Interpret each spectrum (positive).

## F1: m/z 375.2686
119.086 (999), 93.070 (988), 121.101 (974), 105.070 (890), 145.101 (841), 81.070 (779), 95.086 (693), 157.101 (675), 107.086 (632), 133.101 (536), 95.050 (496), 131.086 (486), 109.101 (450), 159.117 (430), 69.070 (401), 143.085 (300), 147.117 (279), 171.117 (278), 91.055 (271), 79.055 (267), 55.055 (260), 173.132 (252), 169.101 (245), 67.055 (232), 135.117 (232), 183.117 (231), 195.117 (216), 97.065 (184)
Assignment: Low-mass fragments fit 173.132 C13H17+, 171.117 C13H15+, 169.101 C13H13+, 159.117 C12H15+, 157.101 C12H13+, 147.117 C11H15+, 143.085 C11H11+, 131.086 C10H11+, 119.086 C9H11+, 109.101 C8H13+, 107.086 C8H11+, 105.070 C8H9+, 97.065 C6H9O+, 95.086 C7H11+, 95.050 C6H7O+, 93.070 C7H9+, 91.055 C7H7+, 81.070 C6H9+, 79.055 C6H7+, 69.070 C5H9+, 67.055 C5H7+. Observed at 397 s.

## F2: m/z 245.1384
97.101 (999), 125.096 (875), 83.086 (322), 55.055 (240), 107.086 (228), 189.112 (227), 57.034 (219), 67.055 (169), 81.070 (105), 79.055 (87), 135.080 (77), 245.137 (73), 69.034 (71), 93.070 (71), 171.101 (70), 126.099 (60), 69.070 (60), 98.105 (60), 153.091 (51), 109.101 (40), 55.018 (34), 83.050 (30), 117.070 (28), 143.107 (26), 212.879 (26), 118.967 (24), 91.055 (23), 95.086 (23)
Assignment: Low-mass fragments fit 125.096 C8H13O+, 107.086 C8H11+, 97.101 C7H13+, 93.070 C7H9+, 83.086 C6H11+, 81.070 C6H9+, 79.055 C6H7+, 69.070 C5H9+, 69.034 C4H5O+, 67.055 C5H7+. Observed at 397 s.

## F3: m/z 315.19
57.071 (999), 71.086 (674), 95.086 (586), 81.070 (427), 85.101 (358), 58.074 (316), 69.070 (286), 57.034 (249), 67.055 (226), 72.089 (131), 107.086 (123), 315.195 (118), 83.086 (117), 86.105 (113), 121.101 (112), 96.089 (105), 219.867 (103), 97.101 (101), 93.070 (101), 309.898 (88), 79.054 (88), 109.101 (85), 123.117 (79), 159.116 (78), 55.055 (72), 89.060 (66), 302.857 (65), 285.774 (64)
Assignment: Low-mass fragments fit 123.117 C9H15+, 109.101 C8H13+, 107.086 C8H11+, 97.101 C7H13+, 95.086 C7H11+, 93.070 C7H9+, 89.060 C4H9O2+, 85.101 C6H13+, 83.086 C6H11+, 81.070 C6H9+, 79.054 C6H7+, 71.086 C5H11+, 69.070 C5H9+, 67.055 C5H7+, 57.034 C3H5O+, 55.055 C4H7+. Observed at 397 s.

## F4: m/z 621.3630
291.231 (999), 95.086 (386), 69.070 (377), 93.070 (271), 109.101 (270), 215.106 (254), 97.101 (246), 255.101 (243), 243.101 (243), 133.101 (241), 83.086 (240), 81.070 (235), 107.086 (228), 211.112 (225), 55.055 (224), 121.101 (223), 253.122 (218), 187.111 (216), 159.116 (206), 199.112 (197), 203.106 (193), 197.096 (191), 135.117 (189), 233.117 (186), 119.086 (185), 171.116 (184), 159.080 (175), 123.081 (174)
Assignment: Low-mass fragments fit 123.081 C8H11O+, 119.086 C9H11+, 109.101 C8H13+, 107.086 C8H11+, 97.101 C7H13+, 95.086 C7H11+, 93.070 C7H9+, 83.086 C6H11+, 81.070 C6H9+, 69.070 C5H9+, 55.055 C4H7+. Observed at 398 s.

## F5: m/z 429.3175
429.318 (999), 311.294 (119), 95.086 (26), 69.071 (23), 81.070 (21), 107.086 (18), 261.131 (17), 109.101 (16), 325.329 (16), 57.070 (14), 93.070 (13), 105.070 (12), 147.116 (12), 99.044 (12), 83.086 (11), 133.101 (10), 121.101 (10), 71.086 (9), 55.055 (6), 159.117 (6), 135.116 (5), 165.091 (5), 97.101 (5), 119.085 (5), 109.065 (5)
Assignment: Low-mass fragments fit 109.101 C8H13+, 107.086 C8H11+, 105.070 C8H9+, 99.044 C5H7O2+, 95.086 C7H11+, 93.070 C7H9+, 83.086 C6H11+, 81.070 C6H9+, 71.086 C5H11+, 57.070 C4H9+, 55.055 C4H7+. Observed at 398 s.

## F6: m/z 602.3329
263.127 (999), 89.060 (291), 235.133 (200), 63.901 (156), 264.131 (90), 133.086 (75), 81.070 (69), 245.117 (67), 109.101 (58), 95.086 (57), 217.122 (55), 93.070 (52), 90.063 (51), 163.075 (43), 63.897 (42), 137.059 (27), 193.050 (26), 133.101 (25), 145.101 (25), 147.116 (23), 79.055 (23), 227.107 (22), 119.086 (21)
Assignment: Low-mass fragments fit 109.101 C8H13+, 95.086 C7H11+, 93.070 C7H9+, 89.060 C4H9O2+, 81.070 C6H9+. Observed at 400 s.

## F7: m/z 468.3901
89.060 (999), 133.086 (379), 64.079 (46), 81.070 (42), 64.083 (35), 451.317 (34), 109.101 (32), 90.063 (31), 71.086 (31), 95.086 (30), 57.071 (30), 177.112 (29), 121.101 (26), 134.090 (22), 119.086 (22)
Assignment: Low-mass fragments fit 89.060 C4H9O2+. Observed at 400 s.

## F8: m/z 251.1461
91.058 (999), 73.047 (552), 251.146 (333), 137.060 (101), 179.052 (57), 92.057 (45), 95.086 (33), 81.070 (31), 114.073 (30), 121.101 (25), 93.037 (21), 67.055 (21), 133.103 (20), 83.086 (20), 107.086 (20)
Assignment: Reads as metal adduct ion. Observed at 402 s.

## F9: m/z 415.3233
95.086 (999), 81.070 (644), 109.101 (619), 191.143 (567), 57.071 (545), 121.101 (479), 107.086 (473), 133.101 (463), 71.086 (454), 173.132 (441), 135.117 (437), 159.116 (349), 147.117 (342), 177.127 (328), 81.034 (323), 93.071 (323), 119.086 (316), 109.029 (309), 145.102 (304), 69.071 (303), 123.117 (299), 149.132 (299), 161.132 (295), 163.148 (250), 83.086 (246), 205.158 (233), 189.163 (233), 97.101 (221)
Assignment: Low-mass fragments fit 173.132 C13H17+, 161.132 C12H17+, 149.132 C11H17+, 147.117 C11H15+, 123.117 C9H15+, 119.086 C9H11+, 109.101 C8H13+, 109.029 C6H5O2+, 107.086 C8H11+, 97.101 C7H13+, 95.086 C7H11+, 93.071 C7H9+, 83.086 C6H11+, 81.070 C6H9+, 81.034 C5H5O+, 71.086 C5H11+, 69.071 C5H9+. Observed at 402 s.

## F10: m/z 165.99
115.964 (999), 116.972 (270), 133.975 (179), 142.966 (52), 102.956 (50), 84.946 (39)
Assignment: Reads as inorganic or metal-containing ion. Observed at 403 s.

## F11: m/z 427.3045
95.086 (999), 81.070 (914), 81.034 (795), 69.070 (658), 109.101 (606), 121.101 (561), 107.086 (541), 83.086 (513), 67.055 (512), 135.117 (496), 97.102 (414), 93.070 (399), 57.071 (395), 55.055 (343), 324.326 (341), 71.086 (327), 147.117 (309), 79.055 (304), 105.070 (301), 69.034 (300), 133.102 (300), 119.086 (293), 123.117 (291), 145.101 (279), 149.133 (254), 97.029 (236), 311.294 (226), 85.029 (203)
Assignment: Low-mass fragments fit 149.133 C11H17+, 147.117 C11H15+, 123.117 C9H15+, 119.086 C9H11+, 109.101 C8H13+, 107.086 C8H11+, 105.070 C8H9+, 97.102 C7H13+, 97.029 C5H5O2+, 95.086 C7H11+, 93.070 C7H9+, 85.029 C4H5O2+, 83.086 C6H11+, 81.070 C6H9+, 81.034 C5H5O+, 79.055 C6H7+, 71.086 C5H11+, 69.070 C5H9+, 69.034 C4H5O+, 67.055 C5H7+. Observed at 403 s.

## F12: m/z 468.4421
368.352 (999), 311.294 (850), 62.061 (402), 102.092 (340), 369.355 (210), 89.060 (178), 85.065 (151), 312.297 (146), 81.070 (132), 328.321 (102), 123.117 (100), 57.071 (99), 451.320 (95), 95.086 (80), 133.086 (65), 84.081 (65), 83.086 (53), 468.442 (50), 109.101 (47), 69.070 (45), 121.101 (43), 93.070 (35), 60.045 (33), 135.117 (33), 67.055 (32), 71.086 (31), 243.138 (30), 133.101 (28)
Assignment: Low-mass fragments fit 123.117 C9H15+, 102.092 C5H12NO+, 95.086 C7H11+, 89.060 C4H9O2+, 85.065 C5H9O+, 84.081 C5H10N+, 83.086 C6H11+, 81.070 C6H9+, 62.061 C2H8NO+. Observed at 404 s.

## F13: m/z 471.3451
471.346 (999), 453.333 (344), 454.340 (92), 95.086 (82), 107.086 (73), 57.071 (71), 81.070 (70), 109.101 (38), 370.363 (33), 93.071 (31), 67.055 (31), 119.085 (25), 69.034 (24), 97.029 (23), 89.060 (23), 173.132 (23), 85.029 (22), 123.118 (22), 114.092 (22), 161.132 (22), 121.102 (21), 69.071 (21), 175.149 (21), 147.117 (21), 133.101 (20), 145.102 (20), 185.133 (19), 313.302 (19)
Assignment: Low-mass fragments fit 161.132 C12H17+, 147.117 C11H15+, 119.085 C9H11+, 114.092 C6H12NO+, 109.101 C8H13+, 107.086 C8H11+, 97.029 C5H5O2+, 95.086 C7H11+, 93.071 C7H9+, 89.060 C4H9O2+, 85.029 C4H5O2+, 81.070 C6H9+, 69.071 C5H9+, 69.034 C4H5O+, 67.055 C5H7+. Observed at 406 s.

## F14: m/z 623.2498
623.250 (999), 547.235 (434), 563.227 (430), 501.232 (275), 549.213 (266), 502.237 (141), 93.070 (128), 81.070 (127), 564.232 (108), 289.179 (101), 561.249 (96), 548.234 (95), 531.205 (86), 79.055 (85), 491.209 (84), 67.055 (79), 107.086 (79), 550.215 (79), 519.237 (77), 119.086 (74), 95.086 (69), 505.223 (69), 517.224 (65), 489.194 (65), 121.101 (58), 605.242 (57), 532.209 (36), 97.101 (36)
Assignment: Low-mass fragments fit 119.086 C9H11+, 107.086 C8H11+, 97.101 C7H13+, 95.086 C7H11+, 93.070 C7H9+, 81.070 C6H9+, 79.055 C6H7+, 67.055 C5H7+. Observed at 408 s.

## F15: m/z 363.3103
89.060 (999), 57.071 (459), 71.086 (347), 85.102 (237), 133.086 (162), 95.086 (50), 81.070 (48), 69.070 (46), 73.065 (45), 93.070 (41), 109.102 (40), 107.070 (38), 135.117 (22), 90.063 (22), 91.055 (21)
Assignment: Low-mass fragments fit 95.086 C7H11+, 89.060 C4H9O2+, 85.102 C6H13+, 71.086 C5H11+. Observed at 409 s.

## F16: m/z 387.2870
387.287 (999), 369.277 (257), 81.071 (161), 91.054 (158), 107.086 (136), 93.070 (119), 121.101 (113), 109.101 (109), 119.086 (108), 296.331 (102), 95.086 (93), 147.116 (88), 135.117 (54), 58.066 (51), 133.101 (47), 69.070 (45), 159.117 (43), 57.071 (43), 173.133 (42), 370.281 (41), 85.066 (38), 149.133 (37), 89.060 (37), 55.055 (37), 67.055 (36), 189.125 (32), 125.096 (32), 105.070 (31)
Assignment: Low-mass fragments fit 173.133 C13H17+, 159.117 C12H15+, 149.133 C11H17+, 125.096 C8H13O+, 119.086 C9H11+, 109.101 C8H13+, 107.086 C8H11+, 105.070 C8H9+, 95.086 C7H11+, 93.070 C7H9+, 91.054 C7H7+, 89.060 C4H9O2+, 81.071 C6H9+, 69.070 C5H9+, 67.055 C5H7+, 55.055 C4H7+. Observed at 411 s.

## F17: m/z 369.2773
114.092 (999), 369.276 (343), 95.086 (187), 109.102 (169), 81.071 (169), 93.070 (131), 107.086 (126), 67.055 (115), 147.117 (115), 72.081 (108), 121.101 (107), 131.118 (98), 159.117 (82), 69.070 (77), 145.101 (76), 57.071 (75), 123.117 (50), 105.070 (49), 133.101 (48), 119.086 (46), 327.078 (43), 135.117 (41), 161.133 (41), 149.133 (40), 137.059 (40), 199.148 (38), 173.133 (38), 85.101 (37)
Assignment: Low-mass fragments fit 159.117 C12H15+, 147.117 C11H15+, 131.118 C6H15N2O+, 114.092 C6H12NO+, 109.102 C8H13+, 107.086 C8H11+, 95.086 C7H11+, 93.070 C7H9+, 81.071 C6H9+, 72.081 C4H10N+, 69.070 C5H9+, 67.055 C5H7+. Observed at 412 s.

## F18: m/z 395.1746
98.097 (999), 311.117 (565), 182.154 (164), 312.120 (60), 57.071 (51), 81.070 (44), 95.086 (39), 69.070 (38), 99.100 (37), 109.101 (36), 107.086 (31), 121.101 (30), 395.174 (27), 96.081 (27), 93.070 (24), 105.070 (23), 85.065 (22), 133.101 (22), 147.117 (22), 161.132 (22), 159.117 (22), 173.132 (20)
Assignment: Low-mass fragments fit 98.097 C6H12N+. Observed at 413 s.

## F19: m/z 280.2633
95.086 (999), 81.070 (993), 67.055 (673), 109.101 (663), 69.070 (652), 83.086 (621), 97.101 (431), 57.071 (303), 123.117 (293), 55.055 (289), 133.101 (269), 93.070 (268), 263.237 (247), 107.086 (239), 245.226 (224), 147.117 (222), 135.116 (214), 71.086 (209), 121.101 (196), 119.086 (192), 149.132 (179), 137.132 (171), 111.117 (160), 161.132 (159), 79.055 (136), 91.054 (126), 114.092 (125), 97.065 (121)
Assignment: Low-mass fragments fit 123.117 C9H15+, 114.092 C6H12NO+, 111.117 C8H15+, 109.101 C8H13+, 107.086 C8H11+, 97.101 C7H13+, 97.065 C6H9O+, 95.086 C7H11+, 93.070 C7H9+, 83.086 C6H11+, 81.070 C6H9+, 79.055 C6H7+, 71.086 C5H11+, 69.070 C5H9+, 67.055 C5H7+. Observed at 413 s.

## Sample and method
Sample origin: Euphorbiaceae
Instrument: Q-Exactive Plus
Preparation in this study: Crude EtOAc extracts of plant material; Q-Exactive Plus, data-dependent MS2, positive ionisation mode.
Extract: ethyl acetate
Method: Q-Exactive Plus, ddMS2, positive mode
Material: plant crude extract
Setting: New Caledonia
Project: New Caledonian Euphorbiaceae part1
